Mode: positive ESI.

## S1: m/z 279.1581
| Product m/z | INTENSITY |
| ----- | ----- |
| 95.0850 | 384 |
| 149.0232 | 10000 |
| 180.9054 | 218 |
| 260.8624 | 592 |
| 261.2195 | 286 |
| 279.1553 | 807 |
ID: Ion C16H23O4+, likely [M+H]+ of C16H22O4; structure open. Class: Benzene and substituted derivatives. Observed at 3.2 min.
Candidates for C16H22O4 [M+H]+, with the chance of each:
Dibutyl phthalate, CCCCOC(=O)c1ccccc1C(=O)OCCCC (0.30)
MEHP, CCCCC(CC)COC(=O)c1ccccc1C(=O)O (0.11)
Diisobutyl phthalate, CC(C)COC(=O)c1ccccc1C(=O)OCC(C)C (0.10)
Octyl hydrogen phthalate, CCCCCCCCOC(=O)c1ccccc1C(=O)O (0.06)
none of these (0.43)
Peak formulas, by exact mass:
m/z 149.0232 C8H5O3+

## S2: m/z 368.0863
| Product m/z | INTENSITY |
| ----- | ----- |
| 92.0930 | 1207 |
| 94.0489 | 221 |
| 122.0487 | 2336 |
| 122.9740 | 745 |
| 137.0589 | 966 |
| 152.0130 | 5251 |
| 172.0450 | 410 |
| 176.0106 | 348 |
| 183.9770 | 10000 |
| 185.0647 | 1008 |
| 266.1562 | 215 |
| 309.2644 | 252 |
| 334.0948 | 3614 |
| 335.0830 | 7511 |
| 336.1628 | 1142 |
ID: [M+H]+ of C16H15F2N3O3S: Pantoprazole sulfide, COc1ccnc(CSc2nc3ccc(OC(F)F)cc3[nH]2)c1OC. Class: Benzimidazoles. A better scan would help confirm this. Observed at 3.2 min.
Candidates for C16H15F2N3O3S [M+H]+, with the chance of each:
Pantoprazole sulfide, COc1ccnc(CSc2nc3ccc(OC(F)F)cc3[nH]2)c1OC (0.91)
none of these (0.09)
Peak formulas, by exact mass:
m/z 137.0589 C8H9O2+

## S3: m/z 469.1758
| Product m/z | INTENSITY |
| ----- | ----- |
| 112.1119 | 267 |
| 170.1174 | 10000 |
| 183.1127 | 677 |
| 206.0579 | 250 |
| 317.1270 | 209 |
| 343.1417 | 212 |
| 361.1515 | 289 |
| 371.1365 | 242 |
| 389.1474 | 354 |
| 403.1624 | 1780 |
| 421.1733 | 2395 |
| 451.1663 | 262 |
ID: Mass differences fit CH4S to 421.1733. By mass alone: 170.1174 C9H16NO2+. Ranked ion formulas (unconfirmed): C23H30N2NaO5S+ (score 0.08, explains 97%). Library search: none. Observed at 3.2 min.

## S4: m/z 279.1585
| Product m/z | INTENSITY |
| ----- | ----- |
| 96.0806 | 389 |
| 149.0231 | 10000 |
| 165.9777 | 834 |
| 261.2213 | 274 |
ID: Ion C16H23O4+, likely [M+H]+ of C16H22O4; structure open. Class: Benzene and substituted derivatives. Observed at 3.4 min.
Candidates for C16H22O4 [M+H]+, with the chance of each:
Diisobutyl phthalate, CC(C)COC(=O)c1ccccc1C(=O)OCC(C)C (0.27)
Dibutyl phthalate, CCCCOC(=O)c1ccccc1C(=O)OCCCC (0.07)
Octyl hydrogen phthalate, CCCCCCCCOC(=O)c1ccccc1C(=O)O (0.06)
none of these (0.60)
Peak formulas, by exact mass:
m/z 149.0231 C8H5O3+

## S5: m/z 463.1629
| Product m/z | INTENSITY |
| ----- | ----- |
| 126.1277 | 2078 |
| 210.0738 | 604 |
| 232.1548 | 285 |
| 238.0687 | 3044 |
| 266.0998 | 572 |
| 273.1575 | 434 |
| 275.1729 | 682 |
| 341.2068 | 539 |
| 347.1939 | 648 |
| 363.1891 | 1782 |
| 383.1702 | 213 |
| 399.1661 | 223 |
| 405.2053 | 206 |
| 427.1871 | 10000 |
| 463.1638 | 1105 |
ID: Mass differences fit HCl to 427.1871. By mass alone: 126.1277 C8H16N+. No confident formula. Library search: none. Observed at 3.4 min.

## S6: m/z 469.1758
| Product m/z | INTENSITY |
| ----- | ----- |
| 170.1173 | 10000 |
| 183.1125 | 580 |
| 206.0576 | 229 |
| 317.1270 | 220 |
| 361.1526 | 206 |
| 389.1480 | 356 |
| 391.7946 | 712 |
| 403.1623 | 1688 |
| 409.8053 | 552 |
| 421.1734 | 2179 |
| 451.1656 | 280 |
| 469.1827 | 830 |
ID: Mass differences fit CH4S to 421.1734. By mass alone: 170.1173 C9H16NO2+. No confident formula. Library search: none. Observed at 3.4 min.

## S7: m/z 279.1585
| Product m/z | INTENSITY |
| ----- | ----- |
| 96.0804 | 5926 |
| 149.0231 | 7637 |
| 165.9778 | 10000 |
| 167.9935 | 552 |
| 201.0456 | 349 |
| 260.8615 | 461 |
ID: Ion formula C16H23O4+; adduct and structure open. A better scan would help confirm this. Observed at 3.5 min.

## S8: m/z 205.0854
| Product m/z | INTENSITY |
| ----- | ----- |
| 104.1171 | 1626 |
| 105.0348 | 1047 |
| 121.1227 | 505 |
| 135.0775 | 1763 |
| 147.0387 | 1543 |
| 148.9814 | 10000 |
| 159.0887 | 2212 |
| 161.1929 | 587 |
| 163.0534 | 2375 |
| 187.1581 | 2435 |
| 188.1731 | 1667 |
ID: Best ion formula, uncertain: C12H13O3+. A better scan would help confirm this. Some main peaks are unassigned, so the spectrum may be mixed. Observed at 3.6 min.

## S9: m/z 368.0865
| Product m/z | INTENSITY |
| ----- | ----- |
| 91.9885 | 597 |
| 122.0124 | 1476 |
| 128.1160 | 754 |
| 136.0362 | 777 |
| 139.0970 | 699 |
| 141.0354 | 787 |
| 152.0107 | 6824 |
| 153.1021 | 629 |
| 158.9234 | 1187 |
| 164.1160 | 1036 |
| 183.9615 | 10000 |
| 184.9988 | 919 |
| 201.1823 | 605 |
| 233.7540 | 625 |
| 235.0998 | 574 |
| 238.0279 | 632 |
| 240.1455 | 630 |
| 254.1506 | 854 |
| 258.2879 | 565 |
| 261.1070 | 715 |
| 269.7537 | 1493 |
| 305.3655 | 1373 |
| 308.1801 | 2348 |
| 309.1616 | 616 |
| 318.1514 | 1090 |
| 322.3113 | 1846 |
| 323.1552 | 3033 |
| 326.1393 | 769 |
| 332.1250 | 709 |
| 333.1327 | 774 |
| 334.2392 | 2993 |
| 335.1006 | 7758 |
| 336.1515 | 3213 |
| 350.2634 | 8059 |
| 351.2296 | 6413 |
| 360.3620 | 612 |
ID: Ion formula C16H16F2N3O3S+; adduct and structure open. A better scan would help confirm this. Observed at 3.6 min.

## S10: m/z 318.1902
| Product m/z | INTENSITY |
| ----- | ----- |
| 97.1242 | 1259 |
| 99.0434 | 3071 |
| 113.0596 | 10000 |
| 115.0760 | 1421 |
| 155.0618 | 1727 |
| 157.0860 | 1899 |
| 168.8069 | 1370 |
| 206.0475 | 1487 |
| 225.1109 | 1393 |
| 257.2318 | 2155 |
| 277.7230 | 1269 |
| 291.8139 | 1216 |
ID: Best ion formula, uncertain: C15H28NO6+. Observed at 3.7 min.
Peak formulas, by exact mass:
m/z 225.1109 C12H17O4+ (C3H11NO2 lost)
m/z 157.0860 C8H13O3+
m/z 115.0760 C6H11O2+
m/z 113.0596 C6H9O2+
m/z 99.0434 C5H7O2+

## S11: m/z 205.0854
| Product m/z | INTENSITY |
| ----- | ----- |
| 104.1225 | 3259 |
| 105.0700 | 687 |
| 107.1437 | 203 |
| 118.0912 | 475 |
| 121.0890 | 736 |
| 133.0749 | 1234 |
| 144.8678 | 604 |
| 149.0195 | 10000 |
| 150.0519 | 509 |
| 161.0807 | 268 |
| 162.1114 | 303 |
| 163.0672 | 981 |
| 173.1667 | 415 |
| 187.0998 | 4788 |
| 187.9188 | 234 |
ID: Best ion formula, uncertain: C12H13O3+. A better scan would help confirm this. Some main peaks are unassigned, so the spectrum may be mixed. Observed at 3.8 min.

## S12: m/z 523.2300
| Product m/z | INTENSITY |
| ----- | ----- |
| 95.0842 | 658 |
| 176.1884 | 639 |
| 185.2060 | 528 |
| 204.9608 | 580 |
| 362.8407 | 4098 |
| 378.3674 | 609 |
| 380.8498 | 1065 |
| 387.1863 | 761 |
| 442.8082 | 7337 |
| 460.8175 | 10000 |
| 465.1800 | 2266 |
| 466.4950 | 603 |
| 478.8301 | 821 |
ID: Best ion formula, uncertain: C28H36NaO8+. A better scan would help confirm this. Observed at 3.9 min.

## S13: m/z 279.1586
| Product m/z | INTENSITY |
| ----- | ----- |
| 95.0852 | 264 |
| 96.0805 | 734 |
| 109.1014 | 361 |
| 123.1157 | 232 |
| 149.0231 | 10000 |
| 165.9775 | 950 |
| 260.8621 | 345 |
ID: Ion C16H23O4+, likely [M+H]+ of C16H22O4; structure open. Class: Benzene and substituted derivatives. A better scan would help confirm this. Observed at 3.9 min.
Candidates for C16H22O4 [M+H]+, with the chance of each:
Diisobutyl phthalate, CC(C)COC(=O)c1ccccc1C(=O)OCC(C)C (0.23)
Octyl hydrogen phthalate, CCCCCCCCOC(=O)c1ccccc1C(=O)O (0.06)
Dibutyl phthalate, CCCCOC(=O)c1ccccc1C(=O)OCCCC (0.06)
none of these (0.65)
Peak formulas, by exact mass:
m/z 149.0231 C8H5O3+

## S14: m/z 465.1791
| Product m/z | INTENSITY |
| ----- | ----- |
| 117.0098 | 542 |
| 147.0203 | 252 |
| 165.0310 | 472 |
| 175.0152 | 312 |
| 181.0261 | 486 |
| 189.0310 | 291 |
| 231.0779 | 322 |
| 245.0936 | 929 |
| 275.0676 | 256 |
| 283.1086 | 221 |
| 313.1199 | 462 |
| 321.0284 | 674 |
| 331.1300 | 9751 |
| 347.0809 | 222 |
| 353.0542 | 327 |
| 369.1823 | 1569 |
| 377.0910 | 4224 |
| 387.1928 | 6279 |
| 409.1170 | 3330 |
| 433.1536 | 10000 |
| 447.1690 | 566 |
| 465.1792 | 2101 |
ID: Mass differences fit CH4O to 433.1536, C4H8 to 409.1170. Ranked ion formulas (unconfirmed): C20H35O8P2+ (score 0.71, explains 100%). If right, neutral C20H34O8P2, [M+H]+. Assuming C20H35O8P2+: peaks explained: 447.1690 C20H33O7P2+, 433.1536 C19H31O7P2+, 409.1170 C16H27O8P2+, 377.0910 C15H23O7P2+, 369.1823 C19H30O5P+, 321.0284 C11H15O7P2+, 313.1199 C15H22O5P+, 245.0936 C11H18O4P+, 181.0261 C5H10O5P+, 165.0310 C5H10O4P+. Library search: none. Observed at 4.0 min.

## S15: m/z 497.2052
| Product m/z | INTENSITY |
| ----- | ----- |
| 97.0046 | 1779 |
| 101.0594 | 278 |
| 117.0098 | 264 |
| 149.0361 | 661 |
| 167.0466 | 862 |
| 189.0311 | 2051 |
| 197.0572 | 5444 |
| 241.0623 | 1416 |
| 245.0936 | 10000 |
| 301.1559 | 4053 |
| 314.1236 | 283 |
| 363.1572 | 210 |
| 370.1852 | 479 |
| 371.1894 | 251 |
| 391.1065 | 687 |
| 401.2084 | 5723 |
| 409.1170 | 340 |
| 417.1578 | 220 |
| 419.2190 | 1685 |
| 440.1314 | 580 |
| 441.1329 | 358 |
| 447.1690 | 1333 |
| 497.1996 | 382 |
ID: Best ion formula, uncertain: C21H39O9P2+. Observed at 4.1 min.
Peak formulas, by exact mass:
m/z 447.1690 C20H33O7P2+ (CH6O2 lost)
m/z 401.2084 C20H34O6P+ (CH5O3P lost)
m/z 301.1559 C15H26O4P+
m/z 245.0936 C11H18O4P+
m/z 241.0623 C11H14O4P+
m/z 197.0572 C6H14O5P+
m/z 189.0311 C7H10O4P+
m/z 167.0466 C5H12O4P+
m/z 149.0361 C5H10O3P+
m/z 97.0046 CH6O3P+

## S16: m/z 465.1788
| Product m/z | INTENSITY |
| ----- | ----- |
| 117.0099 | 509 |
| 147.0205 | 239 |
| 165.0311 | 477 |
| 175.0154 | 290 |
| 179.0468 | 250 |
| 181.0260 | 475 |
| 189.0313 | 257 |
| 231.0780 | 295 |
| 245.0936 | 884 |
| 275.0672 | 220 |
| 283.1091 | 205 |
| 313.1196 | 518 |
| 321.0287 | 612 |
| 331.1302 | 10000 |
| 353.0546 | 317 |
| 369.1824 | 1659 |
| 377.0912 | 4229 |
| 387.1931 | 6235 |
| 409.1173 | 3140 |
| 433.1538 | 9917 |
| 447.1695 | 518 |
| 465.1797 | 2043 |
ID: Mass differences fit CH4O to 433.1538, C4H8 to 409.1173. Ranked ion formulas (unconfirmed): C20H35O8P2+ (score 0.82, explains 100%). If right, neutral C20H34O8P2, [M+H]+. Assuming C20H35O8P2+: peaks explained: 447.1695 C20H33O7P2+, 433.1538 C19H31O7P2+, 409.1173 C16H27O8P2+, 377.0912 C15H23O7P2+, 369.1824 C19H30O5P+, 321.0287 C11H15O7P2+, 313.1196 C15H22O5P+, 245.0936 C11H18O4P+, 181.0260 C5H10O5P+, 165.0311 C5H10O4P+. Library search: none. Observed at 4.2 min.

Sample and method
Species: Homo sapiens
Instrument: LTQ Velos ETD
Material: blood plasma
Clinical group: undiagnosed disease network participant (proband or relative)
Method: LC-MS/MS lipidomics, positive mode
Title: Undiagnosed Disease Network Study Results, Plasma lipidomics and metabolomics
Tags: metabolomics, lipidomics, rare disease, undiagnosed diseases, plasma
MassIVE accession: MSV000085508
